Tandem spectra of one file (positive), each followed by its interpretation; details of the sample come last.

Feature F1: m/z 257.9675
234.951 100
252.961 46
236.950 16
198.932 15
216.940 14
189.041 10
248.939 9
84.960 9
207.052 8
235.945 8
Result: Reads as inorganic or metal-containing ion. Elutes at 2.3 min.

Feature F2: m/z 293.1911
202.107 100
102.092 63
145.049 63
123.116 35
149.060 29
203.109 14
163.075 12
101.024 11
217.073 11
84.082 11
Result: Fragments with one fitting formula: 84.082 C5H10N+. No formula scored well. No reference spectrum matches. Elutes at 2.6 min.

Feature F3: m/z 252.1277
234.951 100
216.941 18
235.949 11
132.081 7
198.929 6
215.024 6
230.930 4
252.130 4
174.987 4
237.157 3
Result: Reads as inorganic or metal-containing ion. Elutes at 2.2 min.

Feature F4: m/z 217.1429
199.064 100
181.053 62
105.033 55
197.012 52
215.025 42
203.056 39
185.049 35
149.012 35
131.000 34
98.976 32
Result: No formula scored well. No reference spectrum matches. Elutes at 3.1 min.

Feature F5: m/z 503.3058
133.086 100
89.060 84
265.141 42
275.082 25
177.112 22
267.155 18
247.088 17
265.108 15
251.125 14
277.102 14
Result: [M+H]+ of C22H46O12, probably undecaethylene glycol, OCCOCCOCCOCCOCCOCCOCCOCCOCCOCCOCCO. Class: Organooxygen compounds. Elutes at 3.2 min.
Ranked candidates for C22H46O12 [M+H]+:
  undecaethylene glycol, OCCOCCOCCOCCOCCOCCOCCOCCOCCOCCOCCO, p=0.83
  other, p=0.17
Peak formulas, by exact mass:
  89.060 C4H9O2+ from *CCOCCO
  133.086 C6H13O3+ from *CCOCCOCCO
  177.112 C8H17O4+ from *CCOCCOCCOCCO
  265.108 C14H17O5+
  265.141 C15H21O4+

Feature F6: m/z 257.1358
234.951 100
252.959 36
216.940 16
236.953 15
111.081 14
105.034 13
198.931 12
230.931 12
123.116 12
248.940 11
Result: Tentative composition C13H21O5+. This ion alone may not settle the call. Much of the strong signal is not assigned to this ion. Elutes at 2.9 min.

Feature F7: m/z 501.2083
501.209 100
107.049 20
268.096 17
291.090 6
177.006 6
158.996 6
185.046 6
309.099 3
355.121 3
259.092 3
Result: [M+Na]+ of C25H34O9; a weak lead is OCC1OC(OC(CCc2ccc(O)cc2)CC(O)CCc2ccc(O)cc2)C(O)C(O)C1O or something close to it. Elutes at 3.6 min.
Ranked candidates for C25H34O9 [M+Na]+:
  OCC1OC(OC(CCc2ccc(O)cc2)CC(O)CCc2ccc(O)cc2)C(O)C(O)C1O, p=0.51
  other, p=0.49
Peak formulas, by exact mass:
  107.049 C7H7O+
  185.046 C8H9O5+
  259.092 C13H16NaO4+
  291.090 C15H15O6+
  309.099 C15H17O7+
  501.209 C25H34NaO9+ (precursor)

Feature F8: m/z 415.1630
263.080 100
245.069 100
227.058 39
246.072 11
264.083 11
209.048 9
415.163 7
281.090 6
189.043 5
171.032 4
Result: Tentative formulas, best first: C20H23N4O6+ 0.10; C23H22F3N2O2+ 0.08. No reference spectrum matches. Elutes at 3.5 min.

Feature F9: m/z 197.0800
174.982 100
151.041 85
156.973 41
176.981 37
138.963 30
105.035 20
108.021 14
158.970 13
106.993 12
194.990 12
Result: Tentative composition C10H13O4+. Much of the strong signal is not assigned to this ion. Elutes at 2.1 min.

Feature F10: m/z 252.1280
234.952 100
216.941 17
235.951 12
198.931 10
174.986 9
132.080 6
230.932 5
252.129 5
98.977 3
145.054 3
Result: Reads as inorganic or metal-containing ion. Elutes at 2.3 min.

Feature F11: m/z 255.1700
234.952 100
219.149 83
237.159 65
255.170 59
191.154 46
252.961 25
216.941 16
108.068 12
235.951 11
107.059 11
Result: C13H23N2O3+; most likely C13H22N2O3 as [M+H]+. No structure assigned. Class: Hydroxy acids and derivatives. Elutes at 2.4 min.
Peak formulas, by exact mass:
  107.059 C6H7N2+
  191.154 C12H19N2+ loss of CH2O2 + H2O
  219.149 C13H19N2O+ loss of 2 H2O
  237.159 C13H21N2O2+ loss of H2O
  255.170 C13H23N2O3+ (precursor)

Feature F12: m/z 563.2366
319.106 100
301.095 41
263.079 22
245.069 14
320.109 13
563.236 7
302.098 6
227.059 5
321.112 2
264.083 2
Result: Tentative formulas, best first: C29H36N2NaO8+ 0.09. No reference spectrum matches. Elutes at 3.4 min.

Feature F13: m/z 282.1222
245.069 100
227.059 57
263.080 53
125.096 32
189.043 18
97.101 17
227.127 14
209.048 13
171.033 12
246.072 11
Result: Fragments with one fitting formula: 97.101 C7H13+. No formula scored well. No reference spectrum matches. Elutes at 3.4 min.

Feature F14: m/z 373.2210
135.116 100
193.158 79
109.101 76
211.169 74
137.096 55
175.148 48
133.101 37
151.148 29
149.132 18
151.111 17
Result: C19H33O7+; most likely C19H32O7 as [M+H]+. No structure assigned. Class: Fatty Acyls. Elutes at 3.5 min.
Ranked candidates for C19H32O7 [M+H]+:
  CC1=CC(=O)CC(C)(C)C1CCC(C)OC1OC(CO)C(O)C(O)C1O, p=0.12
  other, p=0.88
Peak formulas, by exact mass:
  109.101 C8H13+
  133.101 C10H13+
  135.116 C10H15+
  137.096 C9H13O+
  149.132 C11H17+
  151.111 C10H15O+
  151.148 C11H19+
  175.148 C13H19+
  193.158 C13H21O+
  211.169 C13H23O2+

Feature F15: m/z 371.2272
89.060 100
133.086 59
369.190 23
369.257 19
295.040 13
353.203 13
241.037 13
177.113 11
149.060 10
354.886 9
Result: Tentative composition C16H35O9+. Elutes at 2.8 min.
Peak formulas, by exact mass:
  89.060 C4H9O2+
  133.086 C6H13O3+
  149.060 C9H9O2+
  177.113 C8H17O4+

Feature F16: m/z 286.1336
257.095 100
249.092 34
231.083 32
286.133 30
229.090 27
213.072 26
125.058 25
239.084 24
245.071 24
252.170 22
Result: No formula scored well. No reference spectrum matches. Elutes at 3.4 min.

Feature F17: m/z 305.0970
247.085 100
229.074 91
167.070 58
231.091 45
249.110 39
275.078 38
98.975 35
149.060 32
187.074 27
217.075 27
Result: No formula scored well. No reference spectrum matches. Elutes at 3.3 min.

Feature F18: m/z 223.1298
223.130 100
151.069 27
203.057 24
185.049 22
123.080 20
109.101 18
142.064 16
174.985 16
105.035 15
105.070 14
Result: No formula scored well. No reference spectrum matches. Elutes at 3.4 min.

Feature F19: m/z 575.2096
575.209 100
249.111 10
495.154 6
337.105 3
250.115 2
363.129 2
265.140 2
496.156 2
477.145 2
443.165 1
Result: Likely Lyoniside, COc1cc(C2c3c(cc(OC)c(O)c3OC)CC(CO)C2COC2OCC(O)C(O)C2O)cc(OC)c1O or a close isomer (C27H36O12, [M+Na]+). Elutes at 3.2 min.
Ranked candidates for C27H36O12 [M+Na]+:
  Lyoniside, COc1cc(C2c3c(cc(OC)c(O)c3OC)CC(CO)C2COC2OCC(O)C(O)C2O)cc(OC)c1O, p=0.25
  COc1cc(C2c3c(cc(OC)c(OC4OCC(O)C(O)C4O)c3OC)CC(CO)C2CO)cc(OC)c1O, p=0.05
  other, p=0.70
Peak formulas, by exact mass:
  265.140 C13H22NaO4+
  337.105 C18H18NaO5+
  443.165 C22H28NaO8+
  477.145 C23H25O11+ loss of C4H11NaO
  495.154 C23H27O12+ loss of C4H9Na
  575.209 C27H36NaO12+ (precursor)

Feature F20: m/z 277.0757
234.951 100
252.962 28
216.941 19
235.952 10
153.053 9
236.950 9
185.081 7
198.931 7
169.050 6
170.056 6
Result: Composition C12H13N4O2S+; not identified further. A better scan would help confirm this. Much of the strong signal is not assigned to this ion. Elutes at 2.4 min.

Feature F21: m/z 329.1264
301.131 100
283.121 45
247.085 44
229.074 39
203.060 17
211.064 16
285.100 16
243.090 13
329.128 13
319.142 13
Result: Reads as metal adduct ion. Elutes at 3.4 min.

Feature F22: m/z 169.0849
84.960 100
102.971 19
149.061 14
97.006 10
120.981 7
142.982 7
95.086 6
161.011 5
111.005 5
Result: Tentative composition C9H13O3+. Much of the strong signal is not assigned to this ion. Elutes at 2.3 min.

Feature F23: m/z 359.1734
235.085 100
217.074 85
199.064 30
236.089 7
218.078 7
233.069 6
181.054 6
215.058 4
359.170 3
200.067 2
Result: Tentative formulas, best first: C18H23N4O4+ 0.09. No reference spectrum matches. Elutes at 3.0 min.

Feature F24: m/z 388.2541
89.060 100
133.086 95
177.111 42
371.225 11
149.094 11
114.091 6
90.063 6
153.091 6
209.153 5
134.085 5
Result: [M+NH4]+ of C16H34O9, probably Octaethylene glycol, OCCOCCOCCOCCOCCOCCOCCOCCO. Class: Organooxygen compounds. Elutes at 2.8 min.
Ranked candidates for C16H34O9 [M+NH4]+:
  Octaethylene glycol, OCCOCCOCCOCCOCCOCCOCCOCCO, p=0.84
  other, p=0.16
Peak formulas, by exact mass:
  89.060 C4H9O2+ from *CCOCCO
  133.086 C6H13O3+ from *CCOCCOCCO
  153.091 C9H13O2+
  177.111 C8H17O4+ from *CCOCCOCCOCCO
  209.153 C13H21O2+
  371.225 C16H35O9+ loss of NH3

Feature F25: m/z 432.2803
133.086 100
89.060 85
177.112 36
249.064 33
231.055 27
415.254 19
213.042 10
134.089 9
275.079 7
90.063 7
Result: [M+NH4]+ of C18H38O10, probably Nonaethylene glycol, OCCOCCOCCOCCOCCOCCOCCOCCOCCO. Elutes at 3.0 min.
Ranked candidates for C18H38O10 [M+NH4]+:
  Nonaethylene glycol, OCCOCCOCCOCCOCCOCCOCCOCCOCCO, p=0.86
  other, p=0.14
Peak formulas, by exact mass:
  89.060 C4H9O2+ from *CCOCCO
  133.086 C6H13O3+ from *CCOCCOCCO
  177.112 C8H17O4+ from *CCOCCOCCOCCO
  415.254 C18H39O10+ loss of NH3

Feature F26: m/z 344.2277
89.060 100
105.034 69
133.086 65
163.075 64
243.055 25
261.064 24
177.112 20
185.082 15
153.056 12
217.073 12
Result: [M+NH4]+ of C14H30O8, probably heptaethylene glycol, OCCOCCOCCOCCOCCOCCOCCO. Elutes at 2.6 min.
Ranked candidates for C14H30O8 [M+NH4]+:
  heptaethylene glycol, OCCOCCOCCOCCOCCOCCOCCO, p=0.73
  other, p=0.27
Peak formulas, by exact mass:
  89.060 C4H9O2+ from *CCOCCO
  105.034 C7H5O+
  133.086 C6H13O3+ from *CCOCCOCCO
  153.056 C8H9O3+
  163.075 C10H11O2+
  177.112 C8H17O4+ from *CCOCCOCCOCCO
  185.082 C9H13O4+

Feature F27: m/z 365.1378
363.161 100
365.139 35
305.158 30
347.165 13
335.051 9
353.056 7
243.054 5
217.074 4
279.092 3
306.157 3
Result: Tentative composition C20H22NaO5+. This ion alone may not settle the call. Much of the strong signal is not assigned to this ion. Elutes at 2.6 min.

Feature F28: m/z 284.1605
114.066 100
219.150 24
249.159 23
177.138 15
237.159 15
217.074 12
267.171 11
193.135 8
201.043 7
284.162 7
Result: Tentative formulas, best first: C13H22N3O4+ 0.57. The first would be C13H21N3O4 as [M+H]+. Under C13H22N3O4+: peaks explained: 193.135 C11H17N2O+, 177.138 C11H17N2+, 114.066 C4H8N3O+. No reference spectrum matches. Elutes at 2.3 min.

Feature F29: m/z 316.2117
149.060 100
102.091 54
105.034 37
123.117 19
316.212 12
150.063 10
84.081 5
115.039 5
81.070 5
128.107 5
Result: Tentatively the lipid CAR 9:1;O (C16H29NO5, [M+H]+). A better scan would help confirm this. Elutes at 2.3 min.
Peak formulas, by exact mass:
  81.070 C6H9+
  84.081 C5H10N+
  102.091 C5H12NO+
  105.034 C7H5O+
  115.039 C5H7O3+
  123.117 C9H15+
  128.107 C7H14NO+
  149.060 C9H9O2+
  316.212 C16H30NO5+ (precursor)

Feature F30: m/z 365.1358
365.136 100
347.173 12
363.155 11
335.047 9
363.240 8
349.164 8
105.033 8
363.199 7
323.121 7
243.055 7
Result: Tentative composition C20H22NaO5+. This ion alone may not settle the call. Elutes at 2.7 min.

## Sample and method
Organism: Homo sapiens
Instrument: impact
Preparation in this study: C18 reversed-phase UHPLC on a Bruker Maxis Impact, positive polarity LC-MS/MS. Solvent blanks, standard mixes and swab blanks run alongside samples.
Material: Stool
Method: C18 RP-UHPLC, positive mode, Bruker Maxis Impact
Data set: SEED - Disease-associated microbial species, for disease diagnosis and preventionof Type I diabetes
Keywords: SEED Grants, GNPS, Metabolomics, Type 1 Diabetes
